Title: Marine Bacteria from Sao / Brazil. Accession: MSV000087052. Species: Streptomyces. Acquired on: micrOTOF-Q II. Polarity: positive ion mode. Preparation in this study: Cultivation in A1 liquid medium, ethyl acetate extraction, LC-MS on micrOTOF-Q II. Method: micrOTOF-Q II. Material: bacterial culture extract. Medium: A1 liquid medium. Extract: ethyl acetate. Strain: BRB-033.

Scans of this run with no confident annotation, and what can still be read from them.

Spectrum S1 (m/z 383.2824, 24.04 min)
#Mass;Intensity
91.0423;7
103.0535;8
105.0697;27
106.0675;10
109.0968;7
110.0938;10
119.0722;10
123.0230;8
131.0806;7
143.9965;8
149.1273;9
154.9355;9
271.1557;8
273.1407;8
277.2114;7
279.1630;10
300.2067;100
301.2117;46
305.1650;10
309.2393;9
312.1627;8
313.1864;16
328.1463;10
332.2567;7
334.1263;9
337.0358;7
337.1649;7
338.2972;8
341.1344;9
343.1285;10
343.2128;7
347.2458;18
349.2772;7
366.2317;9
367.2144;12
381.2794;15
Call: Ranked ion formulas (unconfirmed): C23H35N4O+ (36% of fragment height).

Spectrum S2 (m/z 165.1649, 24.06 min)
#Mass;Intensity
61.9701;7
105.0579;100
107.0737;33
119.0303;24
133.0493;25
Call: Best ion formula, uncertain: C12H21+. Some main peaks are unassigned, so the spectrum may be mixed.

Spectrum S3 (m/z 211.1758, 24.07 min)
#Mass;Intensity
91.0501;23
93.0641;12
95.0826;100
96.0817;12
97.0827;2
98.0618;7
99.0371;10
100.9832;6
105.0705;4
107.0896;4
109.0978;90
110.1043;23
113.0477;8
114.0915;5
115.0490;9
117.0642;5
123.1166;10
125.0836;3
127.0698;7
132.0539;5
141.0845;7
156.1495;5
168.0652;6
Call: No confident match or formula.

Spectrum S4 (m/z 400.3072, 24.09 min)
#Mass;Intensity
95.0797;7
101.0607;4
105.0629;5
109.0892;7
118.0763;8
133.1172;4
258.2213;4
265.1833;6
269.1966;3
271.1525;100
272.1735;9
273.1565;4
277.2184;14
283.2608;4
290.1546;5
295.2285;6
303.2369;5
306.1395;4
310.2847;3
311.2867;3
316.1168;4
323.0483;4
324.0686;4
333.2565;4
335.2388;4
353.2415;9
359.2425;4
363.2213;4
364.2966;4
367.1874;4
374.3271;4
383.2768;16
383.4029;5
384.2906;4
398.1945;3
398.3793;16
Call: Best ion formula, uncertain: C22H42NO5+.
Peaks:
383.2768 = C22H39O5+ loss of NH3
271.1525 = C14H23O5+
101.0607 = C5H9O2+

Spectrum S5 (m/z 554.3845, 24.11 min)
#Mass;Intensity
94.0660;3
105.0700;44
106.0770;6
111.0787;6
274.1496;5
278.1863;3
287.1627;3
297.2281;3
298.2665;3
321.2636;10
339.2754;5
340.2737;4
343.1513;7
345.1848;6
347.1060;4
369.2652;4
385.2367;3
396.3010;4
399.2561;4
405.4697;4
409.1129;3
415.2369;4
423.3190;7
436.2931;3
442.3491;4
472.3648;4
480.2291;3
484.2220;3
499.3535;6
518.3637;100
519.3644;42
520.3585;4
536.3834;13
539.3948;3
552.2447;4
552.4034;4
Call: Best ion formula, uncertain: C34H52NO5+. This scan alone may not settle the call.
Peaks:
518.3637 = C34H48NO3+ loss of 2 H2O
423.3190 = C29H43O2+
343.1513 = C20H23O5+
321.2636 = C17H37O5+
111.0787 = C7H11O+
105.0700 = C8H9+

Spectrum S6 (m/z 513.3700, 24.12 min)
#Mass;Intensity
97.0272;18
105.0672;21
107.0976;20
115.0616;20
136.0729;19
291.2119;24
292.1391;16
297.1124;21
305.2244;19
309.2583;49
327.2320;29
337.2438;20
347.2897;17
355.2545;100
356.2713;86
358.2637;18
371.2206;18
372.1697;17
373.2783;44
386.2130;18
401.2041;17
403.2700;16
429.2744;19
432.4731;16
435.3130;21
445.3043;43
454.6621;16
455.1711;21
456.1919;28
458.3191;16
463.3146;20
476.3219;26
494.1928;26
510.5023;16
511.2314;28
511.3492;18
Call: Mass differences fit C5H8 to 445.3043.

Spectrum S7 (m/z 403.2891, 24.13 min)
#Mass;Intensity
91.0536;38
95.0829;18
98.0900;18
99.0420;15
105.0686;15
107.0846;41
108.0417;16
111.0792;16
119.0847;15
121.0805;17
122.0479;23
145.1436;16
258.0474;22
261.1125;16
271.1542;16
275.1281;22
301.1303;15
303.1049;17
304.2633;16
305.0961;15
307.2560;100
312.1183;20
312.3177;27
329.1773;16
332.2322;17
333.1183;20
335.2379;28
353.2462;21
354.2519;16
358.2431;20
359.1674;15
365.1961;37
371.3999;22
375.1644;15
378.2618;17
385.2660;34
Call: Best ion formula, uncertain: C25H39O4+. This ion alone may not settle the call. Some main peaks are unassigned, so the spectrum may be mixed.

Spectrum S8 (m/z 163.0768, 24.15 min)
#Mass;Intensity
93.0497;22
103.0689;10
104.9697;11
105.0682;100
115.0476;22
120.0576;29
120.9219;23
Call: [M+H]+ of C10H10O2; best candidate, uncertain: Safrole, C=CCc1ccc2c(c1)OCO2.
Possible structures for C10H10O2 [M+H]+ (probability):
Safrole, C=CCc1ccc2c(c1)OCO2, p=52%
Isosafrole, CC=Cc1ccc2c(c1)OCO2, p=3%
other, p=45%
Peaks:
105.0682 = C8H9+ loss of C2H2O2
